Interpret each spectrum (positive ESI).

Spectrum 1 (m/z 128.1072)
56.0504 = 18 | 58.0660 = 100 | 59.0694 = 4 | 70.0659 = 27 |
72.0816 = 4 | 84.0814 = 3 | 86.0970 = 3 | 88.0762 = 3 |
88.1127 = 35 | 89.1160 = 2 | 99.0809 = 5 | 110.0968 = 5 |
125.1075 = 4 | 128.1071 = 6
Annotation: Likely formula C7H13NO ([M+H]+, ion C7H14NO+). The spectrum may be mixed. Eluted at 201 s. CE 30.
Annotated peaks: 128.1071 = C7H14NO+ (precursor); 110.0968 = C7H12N+ (loss of H2O); 99.0809 = C6H11O+ (loss of CH3N); 72.0816 = C4H10N+ (loss of C3H4O); 70.0659 = C4H8N+ (loss of C3H6O); 58.0660 = C3H8N+ (loss of C4H6O); 56.0504 = C3H6N+ (loss of C4H8O)

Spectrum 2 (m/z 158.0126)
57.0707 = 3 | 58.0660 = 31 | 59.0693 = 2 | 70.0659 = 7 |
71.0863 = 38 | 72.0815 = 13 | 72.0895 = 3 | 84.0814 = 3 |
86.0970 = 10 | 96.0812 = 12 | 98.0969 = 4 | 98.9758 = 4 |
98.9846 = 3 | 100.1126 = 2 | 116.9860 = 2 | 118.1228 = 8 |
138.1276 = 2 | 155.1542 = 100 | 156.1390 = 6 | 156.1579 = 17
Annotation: No annotation. The spectrum may be mixed. Eluted at 203 s. CE 30.

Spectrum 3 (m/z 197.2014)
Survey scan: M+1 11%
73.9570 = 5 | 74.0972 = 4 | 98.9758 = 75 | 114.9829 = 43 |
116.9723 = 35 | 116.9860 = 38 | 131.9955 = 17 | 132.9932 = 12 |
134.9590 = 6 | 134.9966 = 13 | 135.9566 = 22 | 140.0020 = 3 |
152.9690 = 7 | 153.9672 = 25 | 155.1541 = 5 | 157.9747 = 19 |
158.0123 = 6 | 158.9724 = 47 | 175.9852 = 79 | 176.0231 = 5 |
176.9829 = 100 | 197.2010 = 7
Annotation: Ion formula probably C12H25N2+. The call may need more than this one scan. Some main peaks are unassigned, so the spectrum may be mixed. Eluted at 205 s. CE 30.

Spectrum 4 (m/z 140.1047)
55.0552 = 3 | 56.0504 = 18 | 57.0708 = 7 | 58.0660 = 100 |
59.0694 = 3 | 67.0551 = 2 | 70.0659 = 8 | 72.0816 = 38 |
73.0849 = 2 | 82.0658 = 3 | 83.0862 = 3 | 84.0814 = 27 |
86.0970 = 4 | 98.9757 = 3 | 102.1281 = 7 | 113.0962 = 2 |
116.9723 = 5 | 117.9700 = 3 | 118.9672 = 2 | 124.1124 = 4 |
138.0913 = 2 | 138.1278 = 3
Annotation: Ion formula probably C6H15NNaO+. The spectrum may be mixed. Eluted at 206 s. CE 30.
Annotated peaks: 86.0970 = C5H12N+ (loss of CH3NaO); 84.0814 = C5H10N+ (loss of CH5NaO); 72.0816 = C4H10N+ (loss of C2H5NaO); 70.0659 = C4H8N+ (loss of C2H7NaO); 58.0660 = C3H8N+ (loss of C3H7NaO); 57.0708 = C4H9+ (loss of C2H6NNaO); 56.0504 = C3H6N+ (loss of C3H9NaO)
Structure candidates for C6H15NO [M+Na]+, most likely first: N,N-Diethylethanolamine, CCN(CC)CCO: 0.15; something else: 0.85

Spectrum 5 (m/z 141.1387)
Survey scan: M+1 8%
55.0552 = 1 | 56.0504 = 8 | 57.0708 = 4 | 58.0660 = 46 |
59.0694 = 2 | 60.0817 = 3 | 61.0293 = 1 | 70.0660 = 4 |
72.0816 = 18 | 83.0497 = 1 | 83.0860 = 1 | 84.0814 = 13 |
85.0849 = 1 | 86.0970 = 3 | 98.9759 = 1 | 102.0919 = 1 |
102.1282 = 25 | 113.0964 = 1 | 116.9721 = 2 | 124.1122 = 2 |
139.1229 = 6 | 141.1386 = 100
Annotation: Likely formula C8H16N2 ([M+H]+, ion C8H17N2+). Eluted at 207 s. CE 30.
Annotated peaks: 141.1386 = C8H17N2+ (precursor); 124.1122 = C8H14N+ (loss of NH3); 102.1282 = C6H16N+ (loss of C2HN); 86.0970 = C5H12N+ (loss of C3H5N); 84.0814 = C5H10N+ (loss of C3H7N); 72.0816 = C4H10N+ (loss of C4H7N); 70.0660 = C4H8N+ (loss of C4H9N); 60.0817 = C3H10N+ (loss of C5H7N); 58.0660 = C3H8N+ (loss of C5H9N); 57.0708 = C4H9+ (loss of C4H8N2); 56.0504 = C3H6N+ (loss of C5H11N)

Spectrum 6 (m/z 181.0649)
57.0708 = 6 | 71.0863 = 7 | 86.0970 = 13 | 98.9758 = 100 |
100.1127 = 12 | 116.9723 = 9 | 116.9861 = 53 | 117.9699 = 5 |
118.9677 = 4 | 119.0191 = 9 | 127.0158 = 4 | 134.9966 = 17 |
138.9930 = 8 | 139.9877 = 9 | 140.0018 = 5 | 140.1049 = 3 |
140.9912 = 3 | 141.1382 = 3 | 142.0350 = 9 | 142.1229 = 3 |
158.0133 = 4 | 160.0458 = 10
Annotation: Ion formula probably C5H13N2O3S+. The call may need more than this one scan. Some main peaks are unassigned, so the spectrum may be mixed. The spectrum may be mixed. Eluted at 210 s. CE 30.

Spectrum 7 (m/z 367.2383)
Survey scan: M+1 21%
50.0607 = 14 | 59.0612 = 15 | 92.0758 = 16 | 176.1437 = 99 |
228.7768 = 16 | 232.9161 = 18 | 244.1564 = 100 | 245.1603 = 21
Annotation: Ion formula probably C23H31N2O2+. This scan alone may not settle the call. Eluted at 212 s. CE 30.

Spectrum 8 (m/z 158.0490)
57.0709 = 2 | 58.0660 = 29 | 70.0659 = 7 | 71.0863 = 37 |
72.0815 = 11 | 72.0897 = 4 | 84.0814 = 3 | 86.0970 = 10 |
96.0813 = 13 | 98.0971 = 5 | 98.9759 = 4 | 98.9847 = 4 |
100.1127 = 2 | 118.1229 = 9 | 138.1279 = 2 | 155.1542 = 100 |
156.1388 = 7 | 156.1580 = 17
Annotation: By mass alone: 70.0659 C4H8N+. The spectrum may be mixed. Eluted at 212 s. CE 30.

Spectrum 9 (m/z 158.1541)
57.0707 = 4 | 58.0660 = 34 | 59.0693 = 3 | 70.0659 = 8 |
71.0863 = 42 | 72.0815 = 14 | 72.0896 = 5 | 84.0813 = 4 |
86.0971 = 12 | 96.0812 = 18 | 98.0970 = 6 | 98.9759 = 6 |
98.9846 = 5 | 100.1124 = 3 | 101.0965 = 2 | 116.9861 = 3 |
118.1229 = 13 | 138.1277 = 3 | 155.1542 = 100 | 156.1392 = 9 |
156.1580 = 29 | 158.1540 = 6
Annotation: Likely formula C9H19NO ([M+H]+, ion C9H20NO+). The spectrum may be mixed. Eluted at 214 s. CE 30.
Annotated peaks: 158.1540 = C9H20NO+ (precursor); 118.1229 = C6H16NO+ (loss of C3H4); 98.0970 = C6H12N+ (loss of C3H8O); 96.0812 = C6H10N+ (loss of C3H10O); 86.0971 = C5H12N+ (loss of C4H8O); 84.0813 = C5H10N+ (loss of C4H10O); 72.0815 = C4H10N+ (loss of C5H10O); 71.0863 = C5H11+ (loss of C4H9NO); 70.0659 = C4H8N+ (loss of C5H12O); 58.0660 = C3H8N+ (loss of C6H12O); 57.0707 = C4H9+ (loss of C5H11NO)

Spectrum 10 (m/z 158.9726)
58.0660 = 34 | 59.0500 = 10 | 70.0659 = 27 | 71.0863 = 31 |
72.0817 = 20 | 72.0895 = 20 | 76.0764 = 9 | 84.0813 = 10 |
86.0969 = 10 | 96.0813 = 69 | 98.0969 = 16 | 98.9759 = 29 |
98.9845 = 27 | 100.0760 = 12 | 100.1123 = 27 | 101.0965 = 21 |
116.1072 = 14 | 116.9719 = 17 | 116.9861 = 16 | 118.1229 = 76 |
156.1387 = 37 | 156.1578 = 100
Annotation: No confident match or formula. The spectrum may be mixed. Eluted at 215 s. CE 30.

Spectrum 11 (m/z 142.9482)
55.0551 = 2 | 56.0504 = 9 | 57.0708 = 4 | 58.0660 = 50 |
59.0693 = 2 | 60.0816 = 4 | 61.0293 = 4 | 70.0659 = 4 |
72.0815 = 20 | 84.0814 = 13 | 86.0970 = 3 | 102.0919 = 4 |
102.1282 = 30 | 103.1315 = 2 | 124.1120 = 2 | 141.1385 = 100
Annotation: No annotation. The spectrum may be mixed. Eluted at 215 s. CE 30.

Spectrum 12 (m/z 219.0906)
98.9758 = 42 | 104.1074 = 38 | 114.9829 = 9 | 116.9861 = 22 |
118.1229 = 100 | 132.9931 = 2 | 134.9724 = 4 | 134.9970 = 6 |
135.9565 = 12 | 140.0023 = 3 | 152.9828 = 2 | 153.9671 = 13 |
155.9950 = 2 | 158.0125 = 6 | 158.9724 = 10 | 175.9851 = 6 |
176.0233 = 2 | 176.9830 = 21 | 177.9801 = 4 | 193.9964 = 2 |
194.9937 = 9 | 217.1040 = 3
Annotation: By mass alone: 118.1229 C6H16NO+, 104.1074 C5H14NO+. The spectrum may be mixed. Eluted at 217 s. CE 30.

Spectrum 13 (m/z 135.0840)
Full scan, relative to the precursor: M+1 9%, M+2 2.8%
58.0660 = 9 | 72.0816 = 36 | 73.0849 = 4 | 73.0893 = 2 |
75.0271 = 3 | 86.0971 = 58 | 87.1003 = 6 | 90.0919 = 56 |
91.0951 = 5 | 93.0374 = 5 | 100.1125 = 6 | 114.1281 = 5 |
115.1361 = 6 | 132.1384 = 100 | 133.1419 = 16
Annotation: By mass alone: 72.0816 C4H10N+. Eluted at 217 s. CE 30.

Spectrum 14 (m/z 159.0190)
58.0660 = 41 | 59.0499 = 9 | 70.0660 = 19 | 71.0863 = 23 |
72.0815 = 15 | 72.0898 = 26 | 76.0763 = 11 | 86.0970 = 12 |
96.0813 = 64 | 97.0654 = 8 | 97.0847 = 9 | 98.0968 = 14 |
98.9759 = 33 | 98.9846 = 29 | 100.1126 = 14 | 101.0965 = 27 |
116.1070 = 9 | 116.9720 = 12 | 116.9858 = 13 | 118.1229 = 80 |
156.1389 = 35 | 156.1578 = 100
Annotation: No annotation. The spectrum may be mixed. Eluted at 217 s. CE 30.

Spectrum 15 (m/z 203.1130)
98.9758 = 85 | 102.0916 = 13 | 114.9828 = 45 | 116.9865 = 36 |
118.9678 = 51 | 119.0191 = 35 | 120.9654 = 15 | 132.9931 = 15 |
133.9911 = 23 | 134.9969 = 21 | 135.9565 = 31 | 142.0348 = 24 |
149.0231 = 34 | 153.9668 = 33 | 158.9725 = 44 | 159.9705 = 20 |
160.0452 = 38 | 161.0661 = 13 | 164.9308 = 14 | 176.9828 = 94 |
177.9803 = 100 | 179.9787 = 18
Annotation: By mass alone: 102.0916 C5H12NO+. The spectrum may be mixed. Eluted at 219 s. CE 30.

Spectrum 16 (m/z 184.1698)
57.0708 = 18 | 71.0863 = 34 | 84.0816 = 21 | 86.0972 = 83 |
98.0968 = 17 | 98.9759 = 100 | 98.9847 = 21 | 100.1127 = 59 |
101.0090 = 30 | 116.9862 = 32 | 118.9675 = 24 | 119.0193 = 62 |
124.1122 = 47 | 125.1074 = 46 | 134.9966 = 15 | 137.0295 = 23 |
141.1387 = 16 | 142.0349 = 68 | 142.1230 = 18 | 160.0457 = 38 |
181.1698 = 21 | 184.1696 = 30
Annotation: Ion formula probably C11H22NO+. The call may need more than this one scan. The spectrum may be mixed. Eluted at 219 s. CE 30.

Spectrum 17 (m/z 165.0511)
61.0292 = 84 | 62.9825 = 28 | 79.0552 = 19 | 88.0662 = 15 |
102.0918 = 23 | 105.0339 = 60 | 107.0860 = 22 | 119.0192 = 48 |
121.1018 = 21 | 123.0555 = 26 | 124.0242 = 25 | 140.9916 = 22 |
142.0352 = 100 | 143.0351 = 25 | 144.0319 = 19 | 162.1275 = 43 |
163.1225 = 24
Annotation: By mass alone: 61.0292 C2H5O2+. The spectrum may be mixed. Eluted at 221 s. CE 30.

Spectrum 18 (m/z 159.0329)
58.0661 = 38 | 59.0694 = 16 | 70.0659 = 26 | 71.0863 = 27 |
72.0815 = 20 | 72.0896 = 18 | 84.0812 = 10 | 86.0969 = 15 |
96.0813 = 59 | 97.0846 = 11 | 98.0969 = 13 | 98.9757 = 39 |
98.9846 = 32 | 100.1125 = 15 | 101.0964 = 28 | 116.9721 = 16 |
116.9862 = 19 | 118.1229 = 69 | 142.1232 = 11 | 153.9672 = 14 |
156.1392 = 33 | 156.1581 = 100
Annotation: By mass alone: 70.0659 C4H8N+. The spectrum may be mixed. Eluted at 221 s. CE 30.

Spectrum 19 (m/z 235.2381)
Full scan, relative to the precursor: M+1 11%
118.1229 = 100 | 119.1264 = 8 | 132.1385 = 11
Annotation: Possibly a dimer of the ion at 118.1229. By mass alone: 132.1385 C7H18NO+, 118.1229 C6H16NO+. Eluted at 222 s. CE 30.

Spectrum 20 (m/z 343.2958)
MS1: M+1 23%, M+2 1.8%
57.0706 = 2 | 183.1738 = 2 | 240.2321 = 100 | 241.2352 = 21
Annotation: Composition C19H39N2O3+; not identified further. Eluted at 222 s. CE 30.

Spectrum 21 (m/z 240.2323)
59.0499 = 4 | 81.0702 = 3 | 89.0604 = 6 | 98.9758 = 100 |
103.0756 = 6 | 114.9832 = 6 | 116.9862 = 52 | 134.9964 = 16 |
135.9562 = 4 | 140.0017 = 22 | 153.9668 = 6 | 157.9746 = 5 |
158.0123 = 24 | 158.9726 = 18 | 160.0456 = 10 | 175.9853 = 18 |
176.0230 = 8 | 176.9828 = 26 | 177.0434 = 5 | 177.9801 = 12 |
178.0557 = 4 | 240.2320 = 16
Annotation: Composition C15H30NO+; not identified further. Possibly formed in the source. Some main peaks are unassigned, so the spectrum may be mixed. The spectrum may be mixed. Eluted at 223 s. CE 30.

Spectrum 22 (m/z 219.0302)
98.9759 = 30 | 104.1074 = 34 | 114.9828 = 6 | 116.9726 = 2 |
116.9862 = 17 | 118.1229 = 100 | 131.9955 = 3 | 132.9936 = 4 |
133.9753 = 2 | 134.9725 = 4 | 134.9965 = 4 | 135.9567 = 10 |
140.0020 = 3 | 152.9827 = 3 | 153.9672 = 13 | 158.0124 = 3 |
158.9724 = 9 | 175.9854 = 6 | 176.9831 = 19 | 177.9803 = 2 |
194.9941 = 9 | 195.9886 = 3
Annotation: Unknown. The spectrum may be mixed. Eluted at 224 s. CE 30.

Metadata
Organism or sample type: Homo sapiens
Instrument: Thermo Q Exactive Orbitrap
Material: cultured cells
Strain: mobilized peripheral blood CD34+ cells
This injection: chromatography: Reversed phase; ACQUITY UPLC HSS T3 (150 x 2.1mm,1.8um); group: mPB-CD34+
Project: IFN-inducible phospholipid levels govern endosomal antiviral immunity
